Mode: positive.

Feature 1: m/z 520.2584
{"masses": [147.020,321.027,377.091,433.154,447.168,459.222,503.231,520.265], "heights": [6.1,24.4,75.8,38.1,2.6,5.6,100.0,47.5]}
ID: Losses from the precursor: NH3 to 503.231. No confident formula. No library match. Retention time: 2.5 min.

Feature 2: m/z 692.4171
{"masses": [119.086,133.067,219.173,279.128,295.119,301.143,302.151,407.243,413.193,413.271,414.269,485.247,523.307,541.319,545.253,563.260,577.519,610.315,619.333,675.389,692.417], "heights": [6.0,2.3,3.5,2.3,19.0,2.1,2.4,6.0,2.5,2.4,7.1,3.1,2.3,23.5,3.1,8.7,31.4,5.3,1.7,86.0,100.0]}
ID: Losses from the precursor: NH3 to 675.389. Small ions: 119.086 C9H11+. No confident formula. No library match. Retention time: 2.5 min.

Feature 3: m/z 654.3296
{"masses": [393.086,525.180,581.243,637.307,654.332], "heights": [2.0,8.4,34.3,100.0,25.1], "ion": ["","C25H35O8P2+","C29H43O8P2+ (C4H11N lost)","C33H51O8P2+ (NH3 lost)","C33H54NO8P2+ precursor"]}
ID: [M+NH4]+ of C33H50O8P2; best candidate, uncertain: CC(C)(C)c1ccc(OP2(=O)OCC3(CO2)COP(=O)(Oc2ccc(C(C)(C)C)cc2C(C)(C)C)OC3)c(C(C)(C)C)c1. (p = 0.63). Retention time: 2.5 min.
Chance of each structure for C33H50O8P2 [M+NH4]+: 0.63 CC(C)(C)c1ccc(OP2(=O)OCC3(CO2)COP(=O)(Oc2ccc(C(C)(C)C)cc2C(C)(C)C)OC3)c(C(C)(C)C)c1; 0.37 not listed

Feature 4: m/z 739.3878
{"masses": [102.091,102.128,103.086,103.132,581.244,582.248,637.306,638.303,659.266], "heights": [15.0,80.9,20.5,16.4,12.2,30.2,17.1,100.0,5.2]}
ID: Small ions: 103.086 C4H11N2O+, 102.128 C6H16N+. No confident formula. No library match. Retention time: 2.6 min.

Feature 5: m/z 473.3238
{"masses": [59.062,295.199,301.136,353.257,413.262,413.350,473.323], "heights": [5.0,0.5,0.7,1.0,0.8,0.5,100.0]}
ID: Ion formula probably C24H50KO6+. Another ion of the same compound would help confirm this. Retention time: 2.6 min.

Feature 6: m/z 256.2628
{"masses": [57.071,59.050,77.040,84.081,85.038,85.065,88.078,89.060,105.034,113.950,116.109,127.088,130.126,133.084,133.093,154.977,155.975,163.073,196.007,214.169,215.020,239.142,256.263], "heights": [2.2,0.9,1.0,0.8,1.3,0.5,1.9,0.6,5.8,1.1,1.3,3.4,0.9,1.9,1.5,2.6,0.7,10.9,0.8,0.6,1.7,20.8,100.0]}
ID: Ion formula probably C16H34NO+. Retention time: 2.5 min.

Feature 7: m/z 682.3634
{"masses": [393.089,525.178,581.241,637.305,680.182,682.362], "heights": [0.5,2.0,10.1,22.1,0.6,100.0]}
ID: Losses from the precursor: C2H7N to 637.305. Tentative formulas, best first: C31H56NO15+ 0.44. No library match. Retention time: 2.6 min.

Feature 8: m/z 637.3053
{"masses": [337.024,393.086,469.118,525.180,581.242,635.271,637.305], "heights": [8.6,9.8,6.5,27.2,73.2,2.2,100.0], "ion": ["","C15H23O8P2+","C21H27O8P2+","C25H35O8P2+","C29H43O8P2+ (C4H8 lost)","","C33H51O8P2+ precursor"]}
ID: Ion formula probably C33H51O8P2+. Another ion of the same compound would help confirm this. (p = 0.76). Retention time: 2.7 min.

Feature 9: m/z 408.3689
{"masses": [89.060,133.085,149.022,151.098,177.112,195.122,391.342,408.367], "heights": [15.0,17.5,2.1,3.6,5.5,100.0,68.2,55.6], "ion": ["","","","","","C8H19O5+","C22H47O5+ (NH3 lost)","C22H50NO5+ precursor"]}
ID: Tentatively 2-[2-[2-(2-tetradecoxyethoxy)ethoxy]ethoxy]ethanol, CCCCCCCCCCCCCCOCCOCCOCCOCCO or a related isomer (C22H46O5, [M+NH4]+). Likely class: Organooxygen compounds. (p = 0.51). Retention time: 2.6 min.
Chance of each structure for C22H46O5 [M+NH4]+: 0.51 2-[2-[2-(2-tetradecoxyethoxy)ethoxy]ethoxy]ethanol, CCCCCCCCCCCCCCOCCOCCOCCOCCO; 0.49 not listed

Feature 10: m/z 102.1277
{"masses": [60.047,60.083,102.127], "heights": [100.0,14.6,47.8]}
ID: Ion formula probably C6H16N+. Retention time: 2.5 min.

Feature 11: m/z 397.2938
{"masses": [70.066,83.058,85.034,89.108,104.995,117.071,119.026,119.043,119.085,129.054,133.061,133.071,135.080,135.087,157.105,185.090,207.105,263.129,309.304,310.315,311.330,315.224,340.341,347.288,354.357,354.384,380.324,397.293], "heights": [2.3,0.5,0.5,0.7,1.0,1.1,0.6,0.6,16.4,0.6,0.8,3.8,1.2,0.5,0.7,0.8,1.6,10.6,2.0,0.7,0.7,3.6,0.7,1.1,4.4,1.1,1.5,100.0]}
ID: Small ions: 119.085 C9H11+, 70.066 C4H8N+. No confident formula. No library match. Retention time: 2.6 min.

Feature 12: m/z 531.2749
{"masses": [119.085,133.064,135.080,235.148,237.164,243.101,261.113,263.127,279.122,307.118,397.201,411.179,529.586,531.274], "heights": [51.1,10.4,1.3,3.0,1.1,2.4,1.3,9.0,1.2,5.7,13.1,10.0,1.1,100.0], "ion": ["C9H11+","C9H9O+","","C18H19+","","C15H15O3+","","C15H19O4+","","C16H19O6+","C24H29O5+","C24H27O6+","","C33H39O6+ precursor"]}
ID: Ion formula probably C33H39O6+. Another ion of the same compound would help confirm this. (p = 0.57). Retention time: 2.6 min.

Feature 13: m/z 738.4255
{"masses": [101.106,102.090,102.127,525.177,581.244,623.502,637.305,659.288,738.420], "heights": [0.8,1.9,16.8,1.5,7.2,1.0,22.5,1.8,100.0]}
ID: Small ions: 102.127 C6H16N+. Tentative formulas, best first: C35H64NO15+ 0.35. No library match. Retention time: 2.6 min.

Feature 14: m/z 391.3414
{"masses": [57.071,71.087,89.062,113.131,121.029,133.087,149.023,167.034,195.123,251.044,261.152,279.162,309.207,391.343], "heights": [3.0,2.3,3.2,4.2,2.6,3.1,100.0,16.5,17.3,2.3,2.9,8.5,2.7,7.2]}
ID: Composition C22H47O5+; not identified further. Another ion of the same compound would help confirm this. Retention time: 2.6 min.

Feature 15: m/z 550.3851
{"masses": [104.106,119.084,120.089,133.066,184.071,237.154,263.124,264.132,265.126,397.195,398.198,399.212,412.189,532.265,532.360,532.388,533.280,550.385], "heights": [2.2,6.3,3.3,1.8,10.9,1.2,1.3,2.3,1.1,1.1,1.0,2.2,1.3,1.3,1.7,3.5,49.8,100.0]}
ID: Composition C28H57NO7P+; not identified further. A better scan would help confirm this. Retention time: 2.6 min.

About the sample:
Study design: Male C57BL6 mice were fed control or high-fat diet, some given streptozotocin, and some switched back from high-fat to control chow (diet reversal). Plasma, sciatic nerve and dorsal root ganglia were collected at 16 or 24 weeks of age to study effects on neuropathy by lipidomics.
Sample metadata: run type: pooled QC
Title: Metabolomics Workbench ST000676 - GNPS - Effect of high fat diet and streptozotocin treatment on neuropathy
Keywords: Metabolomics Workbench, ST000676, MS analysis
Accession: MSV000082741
